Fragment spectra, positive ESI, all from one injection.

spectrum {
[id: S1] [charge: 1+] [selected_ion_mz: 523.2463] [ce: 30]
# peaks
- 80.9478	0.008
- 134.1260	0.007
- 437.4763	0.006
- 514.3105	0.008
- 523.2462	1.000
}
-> Composition C29H40KO6+; not identified further. Another ion of the same compound would help confirm this. Retention 1.9 min.

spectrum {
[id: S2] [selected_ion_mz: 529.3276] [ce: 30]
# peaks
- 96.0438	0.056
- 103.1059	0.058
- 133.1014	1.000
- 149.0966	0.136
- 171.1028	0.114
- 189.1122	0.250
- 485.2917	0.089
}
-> By mass alone: 149.0966 C10H13O+, 133.1014 C10H13+. Retention 1.9 min.

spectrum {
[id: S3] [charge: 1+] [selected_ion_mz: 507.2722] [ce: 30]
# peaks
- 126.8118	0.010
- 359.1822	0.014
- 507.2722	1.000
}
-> Composition C29H40NaO6+; not identified further. A better scan would help confirm this. Retention 1.9 min.

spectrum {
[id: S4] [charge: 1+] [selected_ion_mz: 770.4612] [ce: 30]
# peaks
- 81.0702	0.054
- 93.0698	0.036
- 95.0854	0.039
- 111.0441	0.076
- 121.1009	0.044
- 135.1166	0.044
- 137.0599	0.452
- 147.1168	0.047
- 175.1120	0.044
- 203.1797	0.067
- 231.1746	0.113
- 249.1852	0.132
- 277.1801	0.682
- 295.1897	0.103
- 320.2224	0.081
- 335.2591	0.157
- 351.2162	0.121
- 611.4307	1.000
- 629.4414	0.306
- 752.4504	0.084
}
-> Losses from the precursor: C2H8NO4P to 629.4414. By mass alone: 137.0599 C8H9O2+, 111.0441 C6H7O2+, 81.0702 C6H9+. Retention 1.9 min.

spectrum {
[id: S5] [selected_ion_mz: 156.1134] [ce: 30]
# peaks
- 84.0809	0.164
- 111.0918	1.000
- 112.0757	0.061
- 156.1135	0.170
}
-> C7H14N3O+; most likely C7H13N3O as [M+H]+. No structure assigned. Likely class: Carboxylic acids and derivatives. Estimated probability 0.71. Retention 1.9 min.
Fragment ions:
84.0809: C5H10N+
111.0918: C6H11N2+
112.0757: C6H10NO+
156.1135: precursor

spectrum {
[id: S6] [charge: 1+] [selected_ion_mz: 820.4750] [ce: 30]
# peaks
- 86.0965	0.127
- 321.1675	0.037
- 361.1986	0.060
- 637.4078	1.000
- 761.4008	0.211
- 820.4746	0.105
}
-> Best ion formula, uncertain: C42H72NNaO11P+. Estimated probability 0.62. Retention 2.0 min.
Fragment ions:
86.0965: C5H12N+
761.4008: C39H63NaO11P+
820.4746: precursor

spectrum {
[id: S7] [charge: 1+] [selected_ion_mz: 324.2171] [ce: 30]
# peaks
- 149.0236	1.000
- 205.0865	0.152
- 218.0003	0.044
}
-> Best ion formula, uncertain: C18H30NO4+. Estimated probability 0.70. Retention 2.0 min.
Fragment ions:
149.0236: C8H5O3+

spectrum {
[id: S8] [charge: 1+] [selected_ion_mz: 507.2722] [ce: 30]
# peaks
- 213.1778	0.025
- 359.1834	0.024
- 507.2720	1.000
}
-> Composition C29H40NaO6+; not identified further. A better scan would help confirm this. Retention 2.0 min.

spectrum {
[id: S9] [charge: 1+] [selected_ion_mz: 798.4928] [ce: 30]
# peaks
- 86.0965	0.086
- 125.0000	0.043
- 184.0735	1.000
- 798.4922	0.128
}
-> Best ion formula, uncertain: C42H73NO11P+. Estimated probability 0.70. Retention 2.0 min.
Fragment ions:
86.0965: C5H12N+
125.0000: C2H6O4P+
184.0735: C5H15NO4P+
798.4922: precursor

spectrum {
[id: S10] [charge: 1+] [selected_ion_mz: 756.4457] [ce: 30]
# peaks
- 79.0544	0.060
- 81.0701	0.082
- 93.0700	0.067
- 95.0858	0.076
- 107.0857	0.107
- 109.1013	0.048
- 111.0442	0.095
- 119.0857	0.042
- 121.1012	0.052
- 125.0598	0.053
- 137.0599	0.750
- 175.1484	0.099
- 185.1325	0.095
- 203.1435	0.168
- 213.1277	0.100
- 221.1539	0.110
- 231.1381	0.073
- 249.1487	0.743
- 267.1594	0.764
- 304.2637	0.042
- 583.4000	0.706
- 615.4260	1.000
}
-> Losses from the precursor: C2H8NO4P to 615.4260. Candidate ion formulas, none certain: C39H67NO11P+ (100% of fragment height). Top candidate: [M+H]+ of C39H66NO11P. Assuming C39H67NO11P+: fragments: 615.4260 C37H59O7+, 583.4000 C36H55O6+, 304.2637 C20H34NO+, 267.1594 C15H23O4+, 249.1487 C15H21O3+, 231.1381 C15H19O2+, 221.1539 C14H21O2+, 213.1277 C15H17O+, 203.1435 C14H19O+, 185.1325 C14H17+, 175.1484 C13H19+, 137.0599 C8H9O2+, 125.0598 C7H9O2+, 121.1012 C9H13+, 119.0857 C9H11+, 111.0442 C6H7O2+, 109.1013 C8H13+, 107.0857 C8H11+, 95.0858 C7H11+, 93.0700 C7H9+, 81.0701 C6H9+, 79.0544 C6H7+. Retention 2.0 min.

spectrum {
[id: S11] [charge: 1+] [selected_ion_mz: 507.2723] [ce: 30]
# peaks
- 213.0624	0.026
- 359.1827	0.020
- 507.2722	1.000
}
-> Best ion formula, uncertain: C29H40NaO6+. Retention 2.1 min.

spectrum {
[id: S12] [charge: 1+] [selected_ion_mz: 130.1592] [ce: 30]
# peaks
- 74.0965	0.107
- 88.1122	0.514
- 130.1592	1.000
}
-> Composition C8H20N+; not identified further. Likely class: Organonitrogen compounds. Estimated probability 1.00. Retention 2.1 min.
Fragment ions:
74.0965: C4H12N+
88.1122: C5H14N+
130.1592: precursor

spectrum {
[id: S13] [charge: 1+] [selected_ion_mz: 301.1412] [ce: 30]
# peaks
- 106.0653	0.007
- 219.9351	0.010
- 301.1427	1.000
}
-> Composition C16H22NaO4+; not identified further. A better scan would help confirm this. Retention 2.1 min.

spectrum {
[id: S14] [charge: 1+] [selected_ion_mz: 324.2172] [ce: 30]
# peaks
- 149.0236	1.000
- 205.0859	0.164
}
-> C18H30NO4+; most likely C18H26O4 as [M+NH4]+. No structure assigned. Likely class: Benzene and substituted derivatives. Estimated probability 0.96. Retention 2.1 min.
Fragment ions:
149.0236: C8H5O3+
Candidates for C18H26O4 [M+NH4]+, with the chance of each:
1-O-butyl 2-O-hexyl benzene-1,2-dicarboxylate, CCCCCCOC(=O)c1ccccc1C(=O)OCCCC (0.13)
other (0.87)

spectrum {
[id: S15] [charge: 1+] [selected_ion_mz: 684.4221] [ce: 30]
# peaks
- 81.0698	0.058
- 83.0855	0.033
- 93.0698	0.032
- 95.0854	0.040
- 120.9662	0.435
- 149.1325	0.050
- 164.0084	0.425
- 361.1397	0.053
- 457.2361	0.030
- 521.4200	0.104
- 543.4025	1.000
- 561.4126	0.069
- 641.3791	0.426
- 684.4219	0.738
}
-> Best ion formula, uncertain: C34H64NNaO9P+. Retention 2.2 min.
Fragment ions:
81.0698: C6H9+
149.1325: C11H17+
164.0084: C2H8NNaO4P+
361.1397: C14H27NaO7P+
521.4200: C32H57O5+
543.4025: C32H56NaO5+
561.4126: C32H58NaO6+
641.3791: C32H59NaO9P+
684.4219: precursor

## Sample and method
Source: Arabidopsis thaliana
Mass spectrometer: Thermo Q Exactive HF hybrid Orbitrap
Material: plant tissue
Method: lipidomics, CSH C18, positive mode
Data set: Arabidopsis Nit1 knockout metabolomics
Repository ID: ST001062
